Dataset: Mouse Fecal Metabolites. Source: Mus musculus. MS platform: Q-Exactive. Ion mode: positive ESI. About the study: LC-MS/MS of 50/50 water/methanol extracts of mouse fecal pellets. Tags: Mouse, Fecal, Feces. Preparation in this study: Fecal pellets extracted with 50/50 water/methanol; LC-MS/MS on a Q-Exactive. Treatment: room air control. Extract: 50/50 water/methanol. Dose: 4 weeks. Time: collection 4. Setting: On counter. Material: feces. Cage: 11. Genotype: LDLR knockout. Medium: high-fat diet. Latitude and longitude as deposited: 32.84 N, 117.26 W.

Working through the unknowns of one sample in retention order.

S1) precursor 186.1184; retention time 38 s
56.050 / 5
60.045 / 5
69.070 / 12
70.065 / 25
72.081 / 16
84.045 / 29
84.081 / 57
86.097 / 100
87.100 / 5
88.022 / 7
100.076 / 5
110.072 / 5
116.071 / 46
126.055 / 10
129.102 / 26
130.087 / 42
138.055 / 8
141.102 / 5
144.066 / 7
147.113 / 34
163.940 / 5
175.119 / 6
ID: Not annotated.

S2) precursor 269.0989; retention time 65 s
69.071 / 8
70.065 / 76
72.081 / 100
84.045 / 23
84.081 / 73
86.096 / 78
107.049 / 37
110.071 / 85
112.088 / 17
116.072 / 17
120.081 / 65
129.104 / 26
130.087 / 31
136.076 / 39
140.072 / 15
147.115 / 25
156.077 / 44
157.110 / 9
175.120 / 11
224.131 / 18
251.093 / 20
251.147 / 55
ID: Small ions: 69.071 C5H9+.

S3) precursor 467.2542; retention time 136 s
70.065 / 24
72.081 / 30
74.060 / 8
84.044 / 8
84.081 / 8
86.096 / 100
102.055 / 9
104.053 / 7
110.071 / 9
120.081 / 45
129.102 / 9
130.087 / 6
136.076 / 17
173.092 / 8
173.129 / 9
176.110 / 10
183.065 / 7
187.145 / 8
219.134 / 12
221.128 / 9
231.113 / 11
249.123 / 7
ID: Best ion formula, uncertain: C22H35N4O7+.
Peaks: 249.123: C13H17N2O3+ | 231.113: C13H15N2O2+ | 221.128: C12H17N2O2+ | 219.134: C9H19N2O4+ | 187.145: C9H19N2O2+ | 173.129: C8H17N2O2+ | 173.092: C7H13N2O3+ | 136.076: C8H10NO+ | 130.087: C6H12NO2+ | 129.102: C6H13N2O+ | 120.081: C8H10N+ | 110.071: C5H8N3+ | 102.055: C4H8NO2+ | 86.096: C5H12N+ | 84.081: C5H10N+ | 84.044: C4H6NO+ | 74.060: C3H8NO+ | 72.081: C4H10N+ | 70.065: C4H8N+

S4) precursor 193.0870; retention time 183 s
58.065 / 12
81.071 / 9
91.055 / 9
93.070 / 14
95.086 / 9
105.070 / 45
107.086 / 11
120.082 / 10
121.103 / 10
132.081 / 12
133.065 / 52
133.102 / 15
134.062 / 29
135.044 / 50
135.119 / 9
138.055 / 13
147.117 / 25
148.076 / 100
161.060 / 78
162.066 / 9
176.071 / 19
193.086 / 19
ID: Mass differences fit C2H4O2 to 133.065, C3H2O3 to 107.086. Small ions: 133.102 C10H13+, 132.081 C9H10N+, 107.086 C8H11+, 105.070 C8H9+, 95.086 C7H11+, 93.070 C7H9+, 91.055 C7H7+, 81.071 C6H9+, 58.065 C3H8N+.

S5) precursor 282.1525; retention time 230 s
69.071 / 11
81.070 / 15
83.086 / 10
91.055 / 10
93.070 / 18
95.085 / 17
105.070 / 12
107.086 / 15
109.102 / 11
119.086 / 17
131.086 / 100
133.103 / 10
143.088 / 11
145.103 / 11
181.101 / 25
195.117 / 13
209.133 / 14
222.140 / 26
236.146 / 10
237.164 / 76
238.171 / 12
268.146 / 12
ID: Small ions: 131.086 C10H11+, 119.086 C9H11+, 109.102 C8H13+, 107.086 C8H11+, 105.070 C8H9+, 95.085 C7H11+, 93.070 C7H9+, 91.055 C7H7+, 83.086 C6H11+, 81.070 C6H9+, 69.071 C5H9+.

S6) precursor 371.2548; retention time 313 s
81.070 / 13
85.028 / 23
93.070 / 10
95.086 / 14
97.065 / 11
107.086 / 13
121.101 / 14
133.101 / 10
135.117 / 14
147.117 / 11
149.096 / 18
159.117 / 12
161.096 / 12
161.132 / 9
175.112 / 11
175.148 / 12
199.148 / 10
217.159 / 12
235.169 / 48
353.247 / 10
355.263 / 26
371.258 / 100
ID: [M+H]+ of C24H34O3, probably 3-oxochola-4,6-dien-24-oate, CC(CCC(=O)O)C1CCC2C3C=CC4=CC(=O)CCC4(C)C3CCC12C. Class: Steroids and steroid derivatives.
Candidates for C24H34O3 [M+H]+, with the chance of each: 3-oxochola-4,6-dien-24-oate, CC(CCC(=O)O)C1CCC2C3C=CC4=CC(=O)CCC4(C)C3CCC12C: 85% | C=CCC1CC2=CC(=O)CCC2(C)C2CCC3(C)C(CC(=O)O)CCC3C12: 3% | something else: 12%
Peaks: 371.258: precursor | 353.247: C24H33O2+ loss of H2O | 235.169: C15H23O2+ loss of C9H12O | 217.159: C15H21O+ loss of C9H14O2 | 199.148: C15H19+ loss of C9H16O3 | 175.148: C13H19+ loss of C11H16O3 | 175.112: C12H15O+ loss of C12H20O2 | 161.132: C12H17+ | 161.096: C11H13O+ | 159.117: C12H15+ | 149.096: C10H13O+ | 147.117: C11H15+ | 135.117: C10H15+ | 133.101: C10H13+ | 121.101: C9H13+ | 107.086: C8H11+ | 97.065: C6H9O+ | 95.086: C7H11+ | 93.070: C7H9+ | 85.028: C4H5O2+ | 81.070: C6H9+

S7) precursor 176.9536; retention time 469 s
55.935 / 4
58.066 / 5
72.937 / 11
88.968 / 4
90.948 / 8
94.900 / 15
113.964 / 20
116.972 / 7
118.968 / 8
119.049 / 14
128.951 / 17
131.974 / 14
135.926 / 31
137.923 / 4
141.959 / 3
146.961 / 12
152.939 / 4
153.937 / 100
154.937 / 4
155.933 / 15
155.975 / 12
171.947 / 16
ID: Reads as inorganic or metal-containing ion.
